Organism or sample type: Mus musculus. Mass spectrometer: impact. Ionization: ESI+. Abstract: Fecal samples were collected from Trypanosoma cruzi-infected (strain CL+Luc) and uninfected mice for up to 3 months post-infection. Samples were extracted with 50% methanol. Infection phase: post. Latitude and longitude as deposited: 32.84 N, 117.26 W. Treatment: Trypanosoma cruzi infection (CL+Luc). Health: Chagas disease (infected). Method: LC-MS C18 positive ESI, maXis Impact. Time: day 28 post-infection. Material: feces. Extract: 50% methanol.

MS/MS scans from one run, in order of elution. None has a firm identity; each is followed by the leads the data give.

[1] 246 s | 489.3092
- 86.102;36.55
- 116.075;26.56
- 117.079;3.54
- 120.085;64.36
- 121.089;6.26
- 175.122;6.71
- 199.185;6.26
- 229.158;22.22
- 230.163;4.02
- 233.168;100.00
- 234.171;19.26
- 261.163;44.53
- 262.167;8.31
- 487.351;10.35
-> Composition C26H41N4O5+; not identified further. This scan alone may not settle the call. Much of the strong signal is not assigned to this ion.

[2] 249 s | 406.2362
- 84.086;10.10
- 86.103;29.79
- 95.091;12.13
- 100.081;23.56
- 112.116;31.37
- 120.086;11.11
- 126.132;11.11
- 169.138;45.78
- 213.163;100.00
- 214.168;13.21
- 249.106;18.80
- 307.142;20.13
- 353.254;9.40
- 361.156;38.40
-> Tentative composition C21H32N3O5+. This scan alone may not settle the call. Much of the strong signal is not assigned to this ion.

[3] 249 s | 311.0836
- 92.055;23.22
- 108.049;39.67 C3H10NOS+
- 127.055;3.66
- 141.058;4.11
- 154.066;12.72
- 155.073;7.34
- 156.016;41.43
- 156.081;100.00 C11H10N+
- 157.084;5.85
- 173.063;9.03
- 218.027;7.01
- 230.084;4.89
- 245.106;12.27
- 311.084;16.77 C12H15N4O4S+ (precursor)
-> Likely Sulfadimethoxine, COc1cc(NS(=O)(=O)c2ccc(N)cc2)nc(OC)n1 (C12H14N4O4S, [M+H]+).
Candidates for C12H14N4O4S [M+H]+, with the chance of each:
  Sulfadimethoxine, COc1cc(NS(=O)(=O)c2ccc(N)cc2)nc(OC)n1 77%
  sulphamoprine, COc1cc(OC)nc(NS(=O)(=O)c2ccc(N)cc2)n1 9%
  Sulfadoxine, COc1ncnc(NS(=O)(=O)c2ccc(N)cc2)c1OC 5%
  none of these 9%

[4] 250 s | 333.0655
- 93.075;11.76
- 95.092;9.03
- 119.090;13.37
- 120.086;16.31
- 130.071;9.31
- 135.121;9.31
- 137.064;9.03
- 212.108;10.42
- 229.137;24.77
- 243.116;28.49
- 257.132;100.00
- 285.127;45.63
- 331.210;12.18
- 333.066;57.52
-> Tentative composition C12H14N4NaO4S+. This scan alone may not settle the call. Much of the strong signal is not assigned to this ion.

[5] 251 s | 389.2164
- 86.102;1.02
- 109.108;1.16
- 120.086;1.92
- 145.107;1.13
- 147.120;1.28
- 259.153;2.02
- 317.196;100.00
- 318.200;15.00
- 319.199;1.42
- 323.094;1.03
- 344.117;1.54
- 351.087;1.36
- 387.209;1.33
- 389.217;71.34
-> Tentative composition C17H34NaO8+.
Candidates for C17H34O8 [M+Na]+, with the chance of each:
  CCCCOCCOCCOCCOCCOCCOCCC(=O)O 37%
  none of these 63%

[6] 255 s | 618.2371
- 148.008;79.59 C4H6NO3S+
- 395.258;58.69
- 396.261;17.64
- 462.268;19.91
- 463.275;10.22
- 484.251;81.15
- 485.251;27.12
- 502.259;80.57
- 503.264;29.54
- 520.270;100.00
- 521.275;27.51
- 522.254;20.63
- 536.237;22.67
- 538.281;19.93 C26H45NNaO7S+
-> C26H45NNaO10S2+; most likely C26H45NO10S2 as [M+Na]+. No structure assigned. This scan alone may not settle the call.
Candidates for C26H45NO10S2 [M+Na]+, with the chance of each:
  3-Sulfocholyltaurine, CC(CCC(=O)NCCS(=O)(=O)O)C1CCC2C3C(O)CC4CC(OS(=O)(=O)O)CCC4(C)C3CC(O)C12C 10%
  CC(CCC(=O)NCCS(=O)(=O)O)C1CCC2C3C(OS(=O)(=O)O)CC4CC(O)CCC4(C)C3CC(O)C12C 6%
  CC(CCC(=O)NCCS(=O)(=O)O)C1CCC2C3C(OS(=O)(=O)O)C(O)C4CC(O)CCC4(C)C3CCC12C 5%
  none of these 79%

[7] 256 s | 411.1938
- 117.038;5.64
- 119.054;4.65
- 145.033;38.60
- 146.035;2.97
- 147.048;47.71
- 148.052;3.36
- 149.064;6.00
- 177.058;100.00 C13H7N+•
- 178.062;10.87
- 218.121;3.14
- 235.149;7.62 C18H19+
- 248.132;2.35
- 265.157;5.87 C14H21N2O3+
- 409.221;3.37
-> Likely COc1cc(C=CC(=O)NCCCCNC(=O)C=Cc2ccc(O)cc2)ccc1O (C23H26N2O5, [M+H]+). This scan alone may not settle the call.
Candidates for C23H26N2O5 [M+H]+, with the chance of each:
  COc1cc(C=CC(=O)NCCCCNC(=O)C=Cc2ccc(O)cc2)ccc1O 74%
  none of these 26%

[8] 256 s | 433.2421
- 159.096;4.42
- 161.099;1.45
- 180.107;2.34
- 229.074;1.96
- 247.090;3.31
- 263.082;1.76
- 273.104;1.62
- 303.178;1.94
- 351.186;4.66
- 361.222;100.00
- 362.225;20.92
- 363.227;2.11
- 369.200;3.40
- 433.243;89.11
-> C19H38NaO9+; most likely C19H38O9 as [M+Na]+. No structure assigned.
Candidates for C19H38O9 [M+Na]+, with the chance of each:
  CCCCOCCOCCOCCOCCOCCOCCOCCC(=O)O 23%
  none of these 77%

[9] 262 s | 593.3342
- 271.147;1.55
- 285.162;1.50
- 325.157;1.17
- 343.168;87.11 C19H23N2O4+
- 344.175;100.00 C19H24N2O4+•
- 345.178;24.84
- 346.181;2.58
- 466.235;3.64
- 467.242;3.50
- 468.251;27.98 C26H34N3O5+
- 469.257;23.94
- 470.261;6.74
- 591.319;9.94
- 593.334;47.09 C33H45N4O6+ (precursor)
-> C33H45N4O6+; most likely C33H44N4O6 as [M+H]+. No structure assigned.
Candidates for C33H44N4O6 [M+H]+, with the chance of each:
  CCC1=C(C)C(=O)NC1CC1=NC(=Cc2[nH]c(CC3NC(=O)C(CC)C3C)c(C)c2CCC(=O)O)C(CCC(=O)O)=C1C (in silico) 12%
  CCC=C(C)C(Cc1[nH]c(C=C2N=C(CC3NC(=O)C(C)=C3CC)C(C)=C2CCC(=O)O)c(CCC(=O)O)c1C)NC=O 4%
  none of these 84%

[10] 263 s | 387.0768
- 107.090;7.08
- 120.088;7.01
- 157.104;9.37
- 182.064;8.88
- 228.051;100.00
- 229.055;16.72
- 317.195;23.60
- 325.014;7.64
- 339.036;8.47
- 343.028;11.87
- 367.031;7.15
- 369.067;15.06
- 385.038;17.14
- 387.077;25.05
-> Tentative formulas, best first: C18H18F2KN2OS+ 0.52. If right, neutral C18H18F2N2OS, [M+K]+. Assuming C18H18F2KN2OS+: assigned ions: 369.067 C18H16F2KN2S+, 182.064 C9H12NOS+, 157.104 C9H14FO+. Precursor loses H2O to 369.067.

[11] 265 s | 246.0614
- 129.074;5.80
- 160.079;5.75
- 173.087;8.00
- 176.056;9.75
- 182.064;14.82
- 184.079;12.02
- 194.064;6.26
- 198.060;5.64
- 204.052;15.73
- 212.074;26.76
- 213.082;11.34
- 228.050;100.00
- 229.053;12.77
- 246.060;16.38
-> Precursor loses H2O to 228.050, H2S to 212.074, C2H2O to 204.052.

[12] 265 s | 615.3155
- 202.087;23.35 C12H12NO2+
- 343.168;21.47
- 344.175;24.33 C20H23N3NaO+
- 365.150;51.95
- 366.156;31.23
- 462.269;31.23
- 490.231;42.92
- 491.238;35.16 C32H31N2O3+
- 492.247;37.84 C26H35N3NaO5+
- 536.237;41.67
- 593.334;21.45
- 612.307;55.42
- 613.305;57.62
- 615.317;100.00 C33H44N4NaO6+ (precursor)
-> Tentative composition C33H44N4NaO6+.

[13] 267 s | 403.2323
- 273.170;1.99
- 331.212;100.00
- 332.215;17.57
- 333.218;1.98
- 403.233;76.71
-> C18H36NaO8+; most likely C18H36O8 as [M+Na]+. No structure assigned.
Candidates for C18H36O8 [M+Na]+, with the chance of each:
  CC(O)COC(C)COC(C)COC(C)COC(C)COCCC(=O)O 30%
  CCC(C)COCCOCCOCCOCCOCCOCCC(=O)O 12%
  CC(O)COC(C)COC(C)COC(C)COC(C)COC(C)C(=O)O (in silico) 3%
  none of these 55%

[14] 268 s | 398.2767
- 91.059;2.53
- 103.080;10.66
- 117.097;3.81
- 131.075;52.34
- 132.079;4.87
- 175.135;2.37
- 189.116;3.45
- 263.080;2.57
- 331.212;100.00 C17H31O6+
- 361.281;3.66
- 379.243;2.44
- 381.316;2.59
- 395.243;2.83
- 396.247;5.40
-> C18H40NO8+; most likely C18H36O8 as [M+NH4]+. No structure assigned. This ion alone may not settle the call.

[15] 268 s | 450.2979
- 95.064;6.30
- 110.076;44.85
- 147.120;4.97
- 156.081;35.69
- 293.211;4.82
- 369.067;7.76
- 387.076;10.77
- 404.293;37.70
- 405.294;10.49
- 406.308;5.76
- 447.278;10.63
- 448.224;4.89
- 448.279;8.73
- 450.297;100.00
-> Tentative composition C24H40N3O5+. This scan alone may not settle the call.

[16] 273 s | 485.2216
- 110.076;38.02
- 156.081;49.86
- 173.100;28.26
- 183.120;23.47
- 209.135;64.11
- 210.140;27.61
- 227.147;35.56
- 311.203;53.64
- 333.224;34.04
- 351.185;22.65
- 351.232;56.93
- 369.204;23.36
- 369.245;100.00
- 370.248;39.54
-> Composition C24H37O8S+; not identified further. This scan alone may not settle the call.

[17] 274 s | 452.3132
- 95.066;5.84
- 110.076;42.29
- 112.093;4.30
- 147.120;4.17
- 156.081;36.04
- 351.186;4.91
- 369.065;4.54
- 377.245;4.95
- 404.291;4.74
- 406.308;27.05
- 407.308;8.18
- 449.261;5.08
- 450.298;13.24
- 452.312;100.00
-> Composition C24H42N3O5+; not identified further. This scan alone may not settle the call.

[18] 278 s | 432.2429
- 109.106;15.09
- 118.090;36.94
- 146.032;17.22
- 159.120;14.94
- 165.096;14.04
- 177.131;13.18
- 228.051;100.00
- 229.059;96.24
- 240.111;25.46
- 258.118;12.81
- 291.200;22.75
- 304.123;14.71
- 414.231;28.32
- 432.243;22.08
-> Precursor loses H2O to 414.231.

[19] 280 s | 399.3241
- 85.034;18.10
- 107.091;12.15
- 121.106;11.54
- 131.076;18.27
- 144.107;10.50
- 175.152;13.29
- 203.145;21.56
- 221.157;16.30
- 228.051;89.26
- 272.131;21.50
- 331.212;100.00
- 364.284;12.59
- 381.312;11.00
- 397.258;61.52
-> Tentative composition C22H43N2O4+. This ion alone may not settle the call. Much of the strong signal is not assigned to this ion.

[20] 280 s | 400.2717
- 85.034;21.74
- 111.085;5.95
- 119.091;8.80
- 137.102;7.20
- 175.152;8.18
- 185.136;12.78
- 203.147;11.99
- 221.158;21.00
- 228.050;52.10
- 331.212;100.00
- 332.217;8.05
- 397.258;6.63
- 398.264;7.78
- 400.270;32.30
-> Composition C21H38NO6+; not identified further.

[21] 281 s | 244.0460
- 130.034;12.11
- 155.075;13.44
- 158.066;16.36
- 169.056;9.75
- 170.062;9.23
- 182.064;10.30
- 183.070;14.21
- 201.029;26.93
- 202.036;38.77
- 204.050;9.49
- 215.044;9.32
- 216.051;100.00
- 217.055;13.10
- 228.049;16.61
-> Tentative formulas, best first: C9H10NO7+ 0.44. Precursor loses CO to 216.051, C2H2O to 202.036.

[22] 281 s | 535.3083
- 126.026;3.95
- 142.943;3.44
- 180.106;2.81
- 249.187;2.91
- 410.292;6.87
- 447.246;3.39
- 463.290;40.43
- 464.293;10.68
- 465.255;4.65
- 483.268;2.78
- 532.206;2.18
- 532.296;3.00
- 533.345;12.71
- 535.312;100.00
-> Tentative composition C25H47N2O8S+. This scan alone may not settle the call.

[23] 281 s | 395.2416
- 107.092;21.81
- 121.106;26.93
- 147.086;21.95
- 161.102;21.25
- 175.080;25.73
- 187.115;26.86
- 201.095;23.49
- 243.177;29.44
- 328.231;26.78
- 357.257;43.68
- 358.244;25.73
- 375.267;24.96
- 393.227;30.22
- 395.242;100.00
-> Tentative composition C20H36NaO6+. This scan alone may not settle the call. Much of the strong signal is not assigned to this ion.

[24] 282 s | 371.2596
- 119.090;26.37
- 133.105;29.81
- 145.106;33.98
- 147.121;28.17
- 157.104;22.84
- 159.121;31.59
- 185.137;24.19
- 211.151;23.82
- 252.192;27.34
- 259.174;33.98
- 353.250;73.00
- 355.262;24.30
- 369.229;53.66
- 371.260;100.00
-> Composition C24H35O3+; not identified further. Much of the strong signal is not assigned to this ion.

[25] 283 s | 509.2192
- 136.079;1.46
- 184.077;2.46
- 371.260;3.23
- 372.265;1.71
- 373.271;1.41
- 411.252;100.00 C24H36NaO4+
- 412.256;31.59
- 413.260;3.02
- 429.263;26.20 C24H38NaO5+
- 430.264;8.40
- 431.266;1.46
- 506.264;1.51
- 507.286;1.70
- 507.332;1.88
-> Tentative composition C24H38NaO8S+. This scan alone may not settle the call.

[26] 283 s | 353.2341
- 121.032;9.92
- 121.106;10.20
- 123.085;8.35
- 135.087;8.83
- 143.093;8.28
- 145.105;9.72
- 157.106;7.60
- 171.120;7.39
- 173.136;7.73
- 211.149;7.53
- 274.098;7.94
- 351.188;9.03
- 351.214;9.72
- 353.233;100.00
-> Tentative composition C20H33O5+.

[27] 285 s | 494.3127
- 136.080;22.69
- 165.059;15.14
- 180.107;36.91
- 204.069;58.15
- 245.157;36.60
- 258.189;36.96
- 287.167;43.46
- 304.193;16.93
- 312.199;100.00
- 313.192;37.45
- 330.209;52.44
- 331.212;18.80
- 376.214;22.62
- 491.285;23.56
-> Tentative composition C27H44NO7+. This spectrum alone may not be enough to confirm it.

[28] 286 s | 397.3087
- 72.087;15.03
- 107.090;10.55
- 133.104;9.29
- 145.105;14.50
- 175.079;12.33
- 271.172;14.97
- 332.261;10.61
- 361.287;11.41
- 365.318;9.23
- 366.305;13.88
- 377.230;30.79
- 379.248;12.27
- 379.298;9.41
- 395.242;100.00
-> Tentative composition C22H41N2O4+. This spectrum alone may not be enough to confirm it. Much of the strong signal is not assigned to this ion.

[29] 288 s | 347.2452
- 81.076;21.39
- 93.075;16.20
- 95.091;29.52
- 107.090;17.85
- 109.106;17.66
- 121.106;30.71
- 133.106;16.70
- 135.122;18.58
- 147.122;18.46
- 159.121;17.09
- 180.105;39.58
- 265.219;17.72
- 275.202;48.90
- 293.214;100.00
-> Composition C18H35O6+; not identified further. This scan alone may not settle the call. Much of the strong signal is not assigned to this ion.
